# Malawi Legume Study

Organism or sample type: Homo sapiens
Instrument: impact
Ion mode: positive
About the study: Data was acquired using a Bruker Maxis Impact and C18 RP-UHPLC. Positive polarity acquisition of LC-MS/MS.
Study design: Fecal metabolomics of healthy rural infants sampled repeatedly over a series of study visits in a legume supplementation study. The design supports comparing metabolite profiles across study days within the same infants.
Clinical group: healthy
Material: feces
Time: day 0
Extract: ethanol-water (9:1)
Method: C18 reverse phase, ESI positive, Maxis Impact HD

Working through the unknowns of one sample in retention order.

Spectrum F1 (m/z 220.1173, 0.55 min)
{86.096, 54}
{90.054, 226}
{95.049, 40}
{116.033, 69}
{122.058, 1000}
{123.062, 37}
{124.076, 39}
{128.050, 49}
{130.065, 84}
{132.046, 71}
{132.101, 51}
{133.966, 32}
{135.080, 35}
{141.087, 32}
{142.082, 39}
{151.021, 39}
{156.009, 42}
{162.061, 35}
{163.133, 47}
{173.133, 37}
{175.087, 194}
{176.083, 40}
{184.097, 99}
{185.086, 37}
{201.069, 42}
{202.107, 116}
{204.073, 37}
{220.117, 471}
Likely pantothenic acid, CC(C)(CO)C(O)C(=O)NCCC(=O)O (C9H17NO5, [M+H]+). Likely class: Organooxygen compounds.
Candidates for C9H17NO5 [M+H]+, with the chance of each: pantothenic acid, CC(C)(CO)C(O)C(=O)NCCC(=O)O (0.85); none of these (0.15)
Peak formulas, by exact mass: 220.117 C9H18NO5+ precursor; 202.107 C9H16NO4+ loss of H2O; 184.097 C9H14NO3+ loss of 2 H2O; 132.101 C6H14NO2+ loss of C3H4O3; 132.046 C8H6NO+ loss of CH12O4; 130.065 C9H8N+ loss of H10O5; 95.049 C6H7O+ loss of C3H11NO4; 86.096 C5H12N+ loss of C4H6O5

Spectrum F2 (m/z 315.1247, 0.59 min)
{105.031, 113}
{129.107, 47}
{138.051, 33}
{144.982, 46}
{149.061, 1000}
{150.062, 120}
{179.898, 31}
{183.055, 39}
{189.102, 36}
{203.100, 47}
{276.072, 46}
Ion formula C18H19O5+; adduct and structure open. This scan alone may not settle the call.

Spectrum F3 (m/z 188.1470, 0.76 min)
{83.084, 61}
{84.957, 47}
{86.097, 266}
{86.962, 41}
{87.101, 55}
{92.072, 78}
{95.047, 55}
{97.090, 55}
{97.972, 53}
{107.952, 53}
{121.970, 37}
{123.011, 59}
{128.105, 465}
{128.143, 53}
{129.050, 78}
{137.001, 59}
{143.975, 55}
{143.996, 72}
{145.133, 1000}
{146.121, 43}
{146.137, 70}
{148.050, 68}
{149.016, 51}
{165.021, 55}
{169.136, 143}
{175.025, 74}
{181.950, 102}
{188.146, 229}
By mass alone: 128.143 C8H18N+, 86.097 C5H12N+. Often a marker: 86.097 (leucine or isoleucine immonium); isomers are possible.

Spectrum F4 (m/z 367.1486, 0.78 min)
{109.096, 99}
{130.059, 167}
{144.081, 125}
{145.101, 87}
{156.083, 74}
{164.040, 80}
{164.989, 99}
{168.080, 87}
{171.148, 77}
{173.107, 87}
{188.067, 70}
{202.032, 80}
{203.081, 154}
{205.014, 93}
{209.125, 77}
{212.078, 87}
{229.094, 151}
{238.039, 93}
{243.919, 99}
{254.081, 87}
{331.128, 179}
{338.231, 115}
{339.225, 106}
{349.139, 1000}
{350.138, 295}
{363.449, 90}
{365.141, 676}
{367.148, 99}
Ion formula probably C17H23N2O7+. This scan alone may not settle the call.

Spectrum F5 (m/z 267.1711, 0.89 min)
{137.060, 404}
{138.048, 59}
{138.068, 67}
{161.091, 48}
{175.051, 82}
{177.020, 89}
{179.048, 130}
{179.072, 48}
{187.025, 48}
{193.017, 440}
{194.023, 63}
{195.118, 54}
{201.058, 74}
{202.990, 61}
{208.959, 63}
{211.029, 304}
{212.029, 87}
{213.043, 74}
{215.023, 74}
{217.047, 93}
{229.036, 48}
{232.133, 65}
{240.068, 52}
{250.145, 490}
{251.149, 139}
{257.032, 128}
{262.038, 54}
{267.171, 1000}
C14H23N2O3+; most likely C14H22N2O3 as [M+H]+. No structure assigned.

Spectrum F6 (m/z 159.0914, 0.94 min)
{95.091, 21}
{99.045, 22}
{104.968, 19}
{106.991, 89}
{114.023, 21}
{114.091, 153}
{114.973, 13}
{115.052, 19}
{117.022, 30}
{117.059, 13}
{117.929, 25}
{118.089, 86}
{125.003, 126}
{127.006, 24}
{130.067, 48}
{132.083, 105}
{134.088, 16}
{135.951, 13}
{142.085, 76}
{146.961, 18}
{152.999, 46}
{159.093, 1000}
Ion formula probably C10H11N2+. This scan alone may not settle the call.

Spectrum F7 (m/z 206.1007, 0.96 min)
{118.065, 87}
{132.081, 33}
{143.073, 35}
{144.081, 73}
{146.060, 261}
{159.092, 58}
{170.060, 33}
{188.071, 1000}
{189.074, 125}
By mass alone: 144.081 C10H10N+, 118.065 C8H8N+.

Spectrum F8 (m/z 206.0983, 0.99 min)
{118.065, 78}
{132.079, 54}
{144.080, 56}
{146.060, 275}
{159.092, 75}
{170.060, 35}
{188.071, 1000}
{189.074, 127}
By mass alone: 118.065 C8H8N+.

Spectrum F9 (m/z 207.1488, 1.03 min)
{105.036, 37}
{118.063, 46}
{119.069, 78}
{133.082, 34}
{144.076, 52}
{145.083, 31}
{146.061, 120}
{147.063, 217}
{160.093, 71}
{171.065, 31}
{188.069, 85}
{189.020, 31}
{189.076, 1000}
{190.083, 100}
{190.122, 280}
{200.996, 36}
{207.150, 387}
Ion formula C12H19N2O+; adduct and structure open. This scan alone may not settle the call. Much of the strong signal is not assigned to this ion.

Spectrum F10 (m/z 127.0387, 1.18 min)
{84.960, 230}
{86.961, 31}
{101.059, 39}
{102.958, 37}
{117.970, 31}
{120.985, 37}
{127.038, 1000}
Ion formula probably C6H7O3+. This scan alone may not settle the call.

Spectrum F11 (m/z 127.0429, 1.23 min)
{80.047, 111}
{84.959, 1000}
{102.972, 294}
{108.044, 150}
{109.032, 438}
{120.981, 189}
Reads as inorganic or metal-containing ion. This scan alone may not settle the call.

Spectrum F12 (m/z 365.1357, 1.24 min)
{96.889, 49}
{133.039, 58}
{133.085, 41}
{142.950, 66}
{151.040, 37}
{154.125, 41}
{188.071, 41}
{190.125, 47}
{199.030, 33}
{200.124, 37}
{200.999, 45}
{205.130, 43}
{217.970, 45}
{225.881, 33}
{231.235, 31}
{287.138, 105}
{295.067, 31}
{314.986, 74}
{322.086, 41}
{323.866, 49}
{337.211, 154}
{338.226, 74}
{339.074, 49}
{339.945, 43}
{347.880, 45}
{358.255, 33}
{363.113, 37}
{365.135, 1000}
Ion formula C20H22NaO5+; adduct and structure open. This ion alone may not settle the call.

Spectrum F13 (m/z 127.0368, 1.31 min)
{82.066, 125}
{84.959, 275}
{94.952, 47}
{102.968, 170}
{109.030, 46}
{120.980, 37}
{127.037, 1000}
Reads as inorganic or metal-containing ion.

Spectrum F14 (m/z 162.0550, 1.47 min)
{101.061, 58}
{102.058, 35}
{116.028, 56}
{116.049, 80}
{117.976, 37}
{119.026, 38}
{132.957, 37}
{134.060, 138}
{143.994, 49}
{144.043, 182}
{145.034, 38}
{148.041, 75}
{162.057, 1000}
Ion formula C9H8NO2+; adduct and structure open. Possibly formed in the source.

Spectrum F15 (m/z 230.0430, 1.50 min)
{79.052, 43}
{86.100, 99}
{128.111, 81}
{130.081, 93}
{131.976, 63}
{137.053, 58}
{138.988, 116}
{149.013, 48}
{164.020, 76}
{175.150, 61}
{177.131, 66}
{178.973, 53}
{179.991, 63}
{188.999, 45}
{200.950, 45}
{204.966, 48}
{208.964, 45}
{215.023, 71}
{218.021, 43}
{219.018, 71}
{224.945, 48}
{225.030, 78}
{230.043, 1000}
Ion formula probably C10H9NNaO4+. This ion alone may not settle the call.

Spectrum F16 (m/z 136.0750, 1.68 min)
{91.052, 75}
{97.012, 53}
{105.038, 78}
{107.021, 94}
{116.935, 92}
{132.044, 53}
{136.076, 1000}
Ion formula probably C8H10NO+. This scan alone may not settle the call.

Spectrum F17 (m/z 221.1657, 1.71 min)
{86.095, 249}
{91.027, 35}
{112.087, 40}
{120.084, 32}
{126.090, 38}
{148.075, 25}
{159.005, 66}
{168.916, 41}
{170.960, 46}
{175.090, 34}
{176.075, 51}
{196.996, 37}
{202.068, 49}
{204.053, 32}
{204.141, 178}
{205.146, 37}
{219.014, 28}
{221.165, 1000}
Ion formula C13H21N2O+; adduct and structure open. This scan alone may not settle the call.

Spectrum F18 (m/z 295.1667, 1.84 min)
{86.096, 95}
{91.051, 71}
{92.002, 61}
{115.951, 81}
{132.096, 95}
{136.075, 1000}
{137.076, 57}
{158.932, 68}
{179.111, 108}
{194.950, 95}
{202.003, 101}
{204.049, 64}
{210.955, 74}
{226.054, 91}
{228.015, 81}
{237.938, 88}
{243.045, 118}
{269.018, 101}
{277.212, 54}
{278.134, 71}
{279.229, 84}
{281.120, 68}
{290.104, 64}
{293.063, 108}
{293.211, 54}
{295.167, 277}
Ion formula probably C15H23N2O4+.

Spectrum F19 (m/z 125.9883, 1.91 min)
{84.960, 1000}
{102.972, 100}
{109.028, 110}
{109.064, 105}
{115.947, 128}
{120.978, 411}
Reads as inorganic or metal-containing ion.
